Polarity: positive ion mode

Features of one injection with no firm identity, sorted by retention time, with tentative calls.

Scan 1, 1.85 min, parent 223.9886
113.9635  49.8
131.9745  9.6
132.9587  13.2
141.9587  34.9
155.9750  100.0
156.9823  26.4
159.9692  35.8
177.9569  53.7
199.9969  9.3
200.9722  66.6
Reads as inorganic or metal-containing ion. Estimated probability 0.80.

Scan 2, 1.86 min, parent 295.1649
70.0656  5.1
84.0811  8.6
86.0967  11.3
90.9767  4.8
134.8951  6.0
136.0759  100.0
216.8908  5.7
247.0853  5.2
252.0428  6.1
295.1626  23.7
Likely H-Tyr-Ile-OH, CCC(C)C(NC(=O)C(N)Cc1ccc(O)cc1)C(=O)O or a close isomer (C15H22N2O4, [M+H]+). Estimated probability 0.89.
Candidates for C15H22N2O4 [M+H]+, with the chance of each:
- H-Tyr-Ile-OH, CCC(C)C(NC(=O)C(N)Cc1ccc(O)cc1)C(=O)O, p=15%
- H-Tyr-Leu-OH, CC(C)CC(NC(=O)C(N)Cc1ccc(O)cc1)C(=O)O, p=9%
- not listed, p=76%
Peaks:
- m/z 295.1626 C15H23N2O4+ (precursor)
- m/z 136.0759 C8H10NO+
- m/z 86.0967 C5H12N+
- m/z 84.0811 C5H10N+
- m/z 70.0656 C4H8N+

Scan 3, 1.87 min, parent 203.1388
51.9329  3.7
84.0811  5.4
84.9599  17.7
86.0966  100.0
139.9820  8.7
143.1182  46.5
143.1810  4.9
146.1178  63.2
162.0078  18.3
Tentatively methyl (2S)-2-[(2-aminoacetyl)amino]-4-methylpentanoate, COC(=O)C(CC(C)C)NC(=O)CN or a related isomer (C9H18N2O3, [M+H]+). Class: Carboxylic acids and derivatives. Estimated probability 0.64.
Candidates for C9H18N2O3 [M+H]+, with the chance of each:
- methyl (2S)-2-[(2-aminoacetyl)amino]-4-methylpentanoate, COC(=O)C(CC(C)C)NC(=O)CN, p=64%
- methyl (2S,3S)-2-[(2-aminoacetyl)amino]-3-methylpentanoate, CCC(C)C(NC(=O)CN)C(=O)OC, p=3%
- not listed, p=33%
Peaks:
- m/z 146.1178 C7H16NO2+
- m/z 143.1182 C7H15N2O+
- m/z 86.0966 C5H12N+
- m/z 84.0811 C5H10N+

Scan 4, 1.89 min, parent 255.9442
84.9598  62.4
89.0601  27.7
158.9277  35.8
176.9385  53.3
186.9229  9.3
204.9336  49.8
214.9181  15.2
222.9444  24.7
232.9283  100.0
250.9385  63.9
Reads as inorganic or metal-containing ion. Estimated probability 0.80.

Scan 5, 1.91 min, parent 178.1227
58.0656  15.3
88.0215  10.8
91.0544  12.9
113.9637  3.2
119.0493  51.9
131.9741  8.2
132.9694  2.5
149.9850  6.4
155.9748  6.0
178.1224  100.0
The ion is C11H16NO+. This scan alone may not settle the call. Estimated probability 0.98.
Candidates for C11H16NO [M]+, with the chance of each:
- (2-formylphenyl)methyl-trimethylazanium, C[N+](C)(C)Cc1ccccc1C=O, p=30%
- (3-formylphenyl)methyl-trimethylazanium, C[N+](C)(C)Cc1cccc(C=O)c1, p=25%
- trimethyl(phenacyl)azanium, C[N+](C)(C)CC(=O)c1ccccc1, p=9%
- (4-formylphenyl)methyl-trimethylazanium, C[N+](C)(C)Cc1ccc(C=O)cc1, p=7%
- not listed, p=29%
Peaks:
- m/z 178.1224 C11H16NO+ (precursor)
- m/z 119.0493 C8H7O+
- m/z 91.0544 C7H7+
- m/z 58.0656 C3H8N+

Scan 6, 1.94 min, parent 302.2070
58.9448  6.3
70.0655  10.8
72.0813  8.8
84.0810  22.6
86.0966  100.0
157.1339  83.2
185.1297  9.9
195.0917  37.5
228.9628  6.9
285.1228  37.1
Likely formula C14H27N3O4 ([M+H]+, ion C14H28N3O4+). This scan alone may not settle the call. Estimated probability 0.90.
Candidates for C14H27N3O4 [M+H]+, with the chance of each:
- Gly-Ile-Ile, CCC(C)C(NC(=O)C(NC(=O)CN)C(C)CC)C(=O)O, p=15%
- Gly-Leu-Ile, CCC(C)C(NC(=O)C(CC(C)C)NC(=O)CN)C(=O)O, p=4%
- Gly-Ile-Leu, CCC(C)C(NC(=O)CN)C(=O)NC(CC(C)C)C(=O)O, p=4%
- not listed, p=77%
Peaks:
- m/z 157.1339 C8H17N2O+
- m/z 86.0966 C5H12N+
- m/z 84.0810 C5H10N+
- m/z 72.0813 C4H10N+
- m/z 70.0655 C4H8N+

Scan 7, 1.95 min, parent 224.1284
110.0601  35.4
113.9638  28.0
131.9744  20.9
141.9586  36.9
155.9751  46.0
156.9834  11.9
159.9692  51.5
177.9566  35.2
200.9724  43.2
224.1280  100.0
Tentative composition C12H18NO3+. This scan alone may not settle the call. Some main peaks are unassigned, so the spectrum may be mixed.

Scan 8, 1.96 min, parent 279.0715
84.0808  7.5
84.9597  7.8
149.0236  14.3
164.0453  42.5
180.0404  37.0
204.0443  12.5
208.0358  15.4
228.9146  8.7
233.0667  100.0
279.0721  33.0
Likely formula C11H10N4O5 ([M+H]+, ion C11H11N4O5+). Class: Carboxylic acids and derivatives. Estimated probability 0.79.
Candidates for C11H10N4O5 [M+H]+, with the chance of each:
- CC(NC(=O)c1ccc2c(=O)[nH]c(=O)[nH]c2n1)C(=O)O (in silico), p=13%
- not listed, p=87%
Peaks:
- m/z 279.0721 C11H11N4O5+ (precursor)
- m/z 233.0667 C10H9N4O3+
- m/z 208.0358 C8H6N3O4+
- m/z 180.0404 C7H6N3O3+
- m/z 164.0453 C7H6N3O2+
- m/z 149.0236 C8H5O3+
